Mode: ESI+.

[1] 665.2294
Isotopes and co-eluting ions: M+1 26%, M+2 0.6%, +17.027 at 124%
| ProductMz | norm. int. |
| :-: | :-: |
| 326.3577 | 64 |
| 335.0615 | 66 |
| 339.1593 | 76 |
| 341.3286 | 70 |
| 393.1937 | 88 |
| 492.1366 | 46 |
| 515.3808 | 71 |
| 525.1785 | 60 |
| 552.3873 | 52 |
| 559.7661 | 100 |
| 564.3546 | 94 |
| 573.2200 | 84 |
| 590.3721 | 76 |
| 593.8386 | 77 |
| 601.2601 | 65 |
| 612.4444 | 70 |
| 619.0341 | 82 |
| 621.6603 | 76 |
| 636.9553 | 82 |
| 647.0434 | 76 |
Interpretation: Best ion formula, uncertain: C28H41O18+. This scan alone may not settle the call. Some main peaks are unassigned, so the spectrum may be mixed. It comes off at 35.3 min. Collision energy 35.

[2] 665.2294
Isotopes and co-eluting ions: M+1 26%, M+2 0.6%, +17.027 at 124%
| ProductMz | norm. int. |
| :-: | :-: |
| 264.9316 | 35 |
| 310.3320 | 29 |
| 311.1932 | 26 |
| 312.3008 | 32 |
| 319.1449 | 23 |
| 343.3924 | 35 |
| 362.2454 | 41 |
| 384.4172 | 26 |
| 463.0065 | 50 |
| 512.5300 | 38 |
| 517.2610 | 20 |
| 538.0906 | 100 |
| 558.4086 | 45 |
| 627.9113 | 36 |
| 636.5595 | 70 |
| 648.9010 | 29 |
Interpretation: Best ion formula, uncertain: C28H41O18+. This scan alone may not settle the call. Some main peaks are unassigned, so the spectrum may be mixed. It comes off at 35.3 min. Collision energy 35.

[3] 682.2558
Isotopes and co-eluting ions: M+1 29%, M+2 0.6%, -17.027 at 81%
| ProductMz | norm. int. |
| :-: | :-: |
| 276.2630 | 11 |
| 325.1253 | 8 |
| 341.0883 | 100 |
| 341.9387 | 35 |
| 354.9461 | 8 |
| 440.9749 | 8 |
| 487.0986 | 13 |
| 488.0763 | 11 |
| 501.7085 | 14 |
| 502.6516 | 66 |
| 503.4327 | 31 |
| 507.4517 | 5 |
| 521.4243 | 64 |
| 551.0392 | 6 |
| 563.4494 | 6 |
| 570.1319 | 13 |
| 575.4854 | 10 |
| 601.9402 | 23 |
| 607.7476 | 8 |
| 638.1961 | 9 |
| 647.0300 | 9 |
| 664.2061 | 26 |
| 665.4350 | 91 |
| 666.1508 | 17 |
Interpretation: Best ion formula, uncertain: C28H44NO18+. This ion alone may not settle the call. Some main peaks are unassigned, so the spectrum may be mixed. It comes off at 35.3 min. Collision energy 35.

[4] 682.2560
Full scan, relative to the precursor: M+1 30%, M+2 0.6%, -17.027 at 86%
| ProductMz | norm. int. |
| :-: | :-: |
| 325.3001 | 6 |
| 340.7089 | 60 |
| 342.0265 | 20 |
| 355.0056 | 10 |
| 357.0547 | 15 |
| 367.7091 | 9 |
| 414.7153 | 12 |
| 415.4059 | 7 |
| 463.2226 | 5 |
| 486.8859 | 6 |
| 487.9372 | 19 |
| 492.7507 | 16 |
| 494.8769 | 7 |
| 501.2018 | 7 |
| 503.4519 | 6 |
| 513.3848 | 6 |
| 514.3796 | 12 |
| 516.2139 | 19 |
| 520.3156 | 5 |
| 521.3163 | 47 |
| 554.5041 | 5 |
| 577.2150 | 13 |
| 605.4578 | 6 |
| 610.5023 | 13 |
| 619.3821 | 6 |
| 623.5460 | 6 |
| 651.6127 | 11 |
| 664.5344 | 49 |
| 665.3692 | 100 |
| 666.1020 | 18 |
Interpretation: Best ion formula, uncertain: C28H44NO18+. This ion alone may not settle the call. Some main peaks are unassigned, so the spectrum may be mixed. It comes off at 35.4 min. Collision energy 35.

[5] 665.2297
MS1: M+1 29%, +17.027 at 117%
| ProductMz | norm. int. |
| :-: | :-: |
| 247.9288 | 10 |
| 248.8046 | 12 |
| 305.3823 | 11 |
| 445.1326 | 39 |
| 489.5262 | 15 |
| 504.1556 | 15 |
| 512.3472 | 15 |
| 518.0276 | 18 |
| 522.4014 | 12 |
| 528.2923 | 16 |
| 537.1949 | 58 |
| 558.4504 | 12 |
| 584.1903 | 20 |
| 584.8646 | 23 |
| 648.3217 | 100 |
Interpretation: Best ion formula, uncertain: C28H41O18+. This scan alone may not settle the call. Some main peaks are unassigned, so the spectrum may be mixed. It comes off at 35.4 min. Collision energy 35.

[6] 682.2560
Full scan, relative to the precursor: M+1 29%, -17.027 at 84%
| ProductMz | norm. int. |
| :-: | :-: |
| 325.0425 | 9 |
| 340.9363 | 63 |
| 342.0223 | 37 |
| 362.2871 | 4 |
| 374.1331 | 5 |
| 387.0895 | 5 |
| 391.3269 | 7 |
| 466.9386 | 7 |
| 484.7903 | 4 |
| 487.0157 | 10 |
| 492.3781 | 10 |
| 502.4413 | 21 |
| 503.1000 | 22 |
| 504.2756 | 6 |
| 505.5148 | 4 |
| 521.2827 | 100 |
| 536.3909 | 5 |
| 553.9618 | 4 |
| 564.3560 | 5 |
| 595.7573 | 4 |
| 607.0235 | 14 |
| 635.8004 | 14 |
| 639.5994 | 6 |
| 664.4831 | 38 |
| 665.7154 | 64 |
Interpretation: Best ion formula, uncertain: C28H44NO18+. This ion alone may not settle the call. It comes off at 35.4 min. Collision energy 35.

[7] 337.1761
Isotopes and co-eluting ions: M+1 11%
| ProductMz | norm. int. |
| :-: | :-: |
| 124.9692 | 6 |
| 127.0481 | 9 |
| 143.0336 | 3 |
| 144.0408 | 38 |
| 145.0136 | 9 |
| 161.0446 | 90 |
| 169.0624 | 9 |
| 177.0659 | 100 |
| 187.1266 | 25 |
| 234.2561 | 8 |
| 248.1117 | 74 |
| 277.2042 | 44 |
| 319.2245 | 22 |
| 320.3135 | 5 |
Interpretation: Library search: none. No confident formula. It comes off at 35.6 min. Collision energy 35.

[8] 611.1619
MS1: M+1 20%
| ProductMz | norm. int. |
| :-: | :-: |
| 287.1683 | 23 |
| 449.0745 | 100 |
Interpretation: Composition C27H31O16+; not identified further. This scan alone may not settle the call. It comes off at 35.8 min. Collision energy 35.

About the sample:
Listed for the study as a whole: Petroselinum crispum, blank sample
Acquired on: LTQ-FT (Thermo Fisher Scientific)
Sample metadata: cultivar: Paramount; tissue: root; organism: Petroselinum crispum; treatment: cultivation shelf grown, 34S labeled
Project: LC-MS analysis of parsley
Repository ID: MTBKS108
